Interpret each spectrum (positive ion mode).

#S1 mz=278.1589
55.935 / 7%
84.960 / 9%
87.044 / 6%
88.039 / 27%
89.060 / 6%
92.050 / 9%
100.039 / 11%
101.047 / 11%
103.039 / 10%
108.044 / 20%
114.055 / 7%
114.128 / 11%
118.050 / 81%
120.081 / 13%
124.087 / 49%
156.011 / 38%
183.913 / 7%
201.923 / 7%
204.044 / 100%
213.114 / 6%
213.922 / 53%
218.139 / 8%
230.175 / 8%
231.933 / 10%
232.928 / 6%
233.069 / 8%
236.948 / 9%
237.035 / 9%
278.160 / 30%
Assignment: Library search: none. No formula scored well. Fragments with one fitting formula: 120.081 C8H10N+, 118.050 C4H8NO3+, 114.128 C7H16N+, 114.055 C5H8NO2+, 103.039 C4H7O3+, 100.039 C4H6NO2+, 92.050 C6H6N+, 89.060 C4H9O2+, 88.039 C3H6NO2+, 87.044 C4H7O2+. It comes off at 152 s.

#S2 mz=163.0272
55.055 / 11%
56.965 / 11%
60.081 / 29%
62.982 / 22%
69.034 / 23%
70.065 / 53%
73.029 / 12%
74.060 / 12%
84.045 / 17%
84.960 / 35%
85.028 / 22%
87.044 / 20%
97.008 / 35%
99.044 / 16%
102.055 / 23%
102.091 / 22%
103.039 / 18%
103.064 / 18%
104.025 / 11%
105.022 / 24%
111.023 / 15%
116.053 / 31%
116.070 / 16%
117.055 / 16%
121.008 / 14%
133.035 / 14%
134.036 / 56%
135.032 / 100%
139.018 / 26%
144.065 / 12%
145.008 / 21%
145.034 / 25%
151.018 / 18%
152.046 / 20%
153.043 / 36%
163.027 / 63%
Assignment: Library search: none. No formula scored well. Neutral losses: CO to 135.032. Fragments with one fitting formula: 102.055 C4H8NO2+, 87.044 C4H7O2+, 85.028 C4H5O2+, 84.045 C4H6NO+, 74.060 C3H8NO+, 73.029 C3H5O2+, 70.065 C4H8N+, 69.034 C4H5O+, 55.055 C4H7+. It comes off at 20 s.

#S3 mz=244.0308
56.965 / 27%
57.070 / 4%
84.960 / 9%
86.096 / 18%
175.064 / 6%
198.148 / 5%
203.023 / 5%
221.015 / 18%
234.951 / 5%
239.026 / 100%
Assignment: Reads as calcium adduct ion (CaC8H14NO3S+). Estimated probability 0.66. It comes off at 43 s.

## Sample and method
Species: Homo sapiens
Acquired on: Q Exactive
Study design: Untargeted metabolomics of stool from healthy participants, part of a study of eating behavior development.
Sample metadata: material: stool; extract: ethanol-water (9:1); clinical group: healthy; method: C18 RP-UHPLC, Q Exactive, positive mode
Title: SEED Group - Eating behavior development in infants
Keywords: Metabolomics
